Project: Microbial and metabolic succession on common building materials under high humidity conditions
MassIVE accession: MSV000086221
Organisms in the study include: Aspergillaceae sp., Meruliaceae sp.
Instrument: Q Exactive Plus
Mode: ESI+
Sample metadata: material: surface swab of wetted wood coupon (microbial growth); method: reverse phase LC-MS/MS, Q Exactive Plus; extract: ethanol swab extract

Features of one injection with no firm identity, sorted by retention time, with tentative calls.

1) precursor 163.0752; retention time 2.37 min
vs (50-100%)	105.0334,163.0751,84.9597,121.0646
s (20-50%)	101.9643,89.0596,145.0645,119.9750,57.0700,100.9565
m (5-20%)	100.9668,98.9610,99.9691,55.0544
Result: C10H11O2+; most likely C10H10O2 as [M+H]+. No structure assigned.

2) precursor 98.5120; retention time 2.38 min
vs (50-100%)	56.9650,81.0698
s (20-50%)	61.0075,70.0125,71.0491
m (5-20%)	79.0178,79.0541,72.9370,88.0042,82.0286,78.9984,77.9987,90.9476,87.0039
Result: Not annotated.

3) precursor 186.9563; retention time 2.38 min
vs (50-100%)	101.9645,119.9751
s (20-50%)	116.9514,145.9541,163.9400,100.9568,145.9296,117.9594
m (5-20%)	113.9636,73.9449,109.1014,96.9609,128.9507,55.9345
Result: Likely inorganic or metal-containing ion. (p = 0.80)

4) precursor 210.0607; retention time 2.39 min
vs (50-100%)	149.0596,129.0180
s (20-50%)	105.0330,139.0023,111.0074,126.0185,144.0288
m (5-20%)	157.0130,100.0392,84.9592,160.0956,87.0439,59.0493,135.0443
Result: Composition C6H12NO7+; not identified further. (p = 0.99).
Peak formulas, by exact mass: 59.0493 = C3H7O+; 87.0439 = C4H7O2+; 100.0392 = C4H6NO2+; 111.0074 = C5H3O3+; 126.0185 = C5H4NO3+; 129.0180 = C5H5O4+; 144.0288 = C5H6NO4+; 157.0130 = C6H5O5+
Ranked candidates: Citric acid, O=C(O)CC(O)(CC(=O)O)C(=O)O as [M+NH4]+ 30%; 2-carbamoyl-2,3,4,5-tetrahydroxypentanoic acid, NC(=O)C(O)(C(=O)O)C(O)C(O)CO as [M+H]+ 10%; 2-amino-2,4,5,6-tetrahydroxy-3-oxohexanoic acid, NC(O)(C(=O)O)C(=O)C(O)C(O)CO as [M+H]+ 3%; something else 57%

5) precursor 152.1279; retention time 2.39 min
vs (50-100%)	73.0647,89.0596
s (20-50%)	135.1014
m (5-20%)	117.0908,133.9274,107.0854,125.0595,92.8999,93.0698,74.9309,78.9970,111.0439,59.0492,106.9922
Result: Tentatively 2-(2-Ethoxyethoxy)ethanol, CCOCCOCCO (C6H14O3, [M+NH4]+). (p = 0.53).
Peak formulas, by exact mass: 59.0492 = C3H7O+; 73.0647 = C4H9O+; 89.0596 = C4H9O2+; 117.0908 = C6H13O2+; 135.1014 = C6H15O3+
Ranked candidates for C6H14O3 [M+NH4]+: 2-(2-Ethoxyethoxy)ethanol, CCOCCOCCO 53%; something else 47%

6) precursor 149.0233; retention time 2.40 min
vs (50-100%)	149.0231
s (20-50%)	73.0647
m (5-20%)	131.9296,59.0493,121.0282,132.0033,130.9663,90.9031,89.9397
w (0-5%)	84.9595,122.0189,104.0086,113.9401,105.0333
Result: Tentative composition C8H5O3+. Possibly formed in the source.

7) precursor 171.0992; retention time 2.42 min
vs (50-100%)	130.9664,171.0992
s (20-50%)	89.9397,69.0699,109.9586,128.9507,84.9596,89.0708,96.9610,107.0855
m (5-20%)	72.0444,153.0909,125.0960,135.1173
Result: Composition C7H16NaO3+; not identified further. This ion alone may not settle the call. Much of the strong signal is not assigned to this ion.

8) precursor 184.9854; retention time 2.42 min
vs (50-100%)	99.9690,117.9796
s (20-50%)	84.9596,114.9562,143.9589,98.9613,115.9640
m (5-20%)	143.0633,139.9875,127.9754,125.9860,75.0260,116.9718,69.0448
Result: Likely inorganic or metal-containing ion. (p = 0.80)

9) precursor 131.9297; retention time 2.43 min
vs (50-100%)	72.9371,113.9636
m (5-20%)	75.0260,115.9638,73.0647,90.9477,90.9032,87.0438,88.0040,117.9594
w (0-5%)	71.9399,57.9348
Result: Likely inorganic or metal-containing ion. (p = 0.80)

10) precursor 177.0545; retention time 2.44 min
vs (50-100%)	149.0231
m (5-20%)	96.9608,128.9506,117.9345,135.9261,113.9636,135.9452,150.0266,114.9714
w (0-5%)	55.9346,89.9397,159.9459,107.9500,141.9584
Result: Tentatively Monoethyl phthalate, CCOC(=O)c1ccccc1C(=O)O (C10H10O4, [M+H-H2O]+). (p = 0.52).
Peak formulas, by exact mass: 149.0231 = C8H5O3+
Ranked candidates for C10H10O4 [M+H-H2O]+: Monoethyl phthalate, CCOC(=O)c1ccccc1C(=O)O 52%; something else 48%

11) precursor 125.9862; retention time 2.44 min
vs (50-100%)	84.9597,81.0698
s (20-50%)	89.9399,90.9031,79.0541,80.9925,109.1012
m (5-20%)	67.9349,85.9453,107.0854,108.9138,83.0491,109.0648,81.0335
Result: Unknown.

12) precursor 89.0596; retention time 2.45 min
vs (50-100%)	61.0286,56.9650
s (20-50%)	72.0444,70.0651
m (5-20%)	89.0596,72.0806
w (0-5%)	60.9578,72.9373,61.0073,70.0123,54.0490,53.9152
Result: Precursor loses C2H4 to 61.0286. By mass alone: 61.0286 C2H5O2+.

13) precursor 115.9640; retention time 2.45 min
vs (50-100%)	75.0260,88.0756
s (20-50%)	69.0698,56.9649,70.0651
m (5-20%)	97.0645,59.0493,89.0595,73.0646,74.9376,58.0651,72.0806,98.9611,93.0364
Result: Unassigned.

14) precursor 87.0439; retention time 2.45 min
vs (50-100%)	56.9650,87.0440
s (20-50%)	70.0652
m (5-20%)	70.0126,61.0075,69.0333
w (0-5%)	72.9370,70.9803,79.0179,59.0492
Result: By mass alone: 69.0333 C4H5O+.

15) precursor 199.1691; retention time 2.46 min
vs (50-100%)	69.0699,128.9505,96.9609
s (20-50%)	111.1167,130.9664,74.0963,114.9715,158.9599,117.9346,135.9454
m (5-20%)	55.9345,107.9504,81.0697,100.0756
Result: C12H23O2+; most likely C12H22O2 as [M+H]+. No structure assigned. Much of the strong signal is not assigned to this ion.
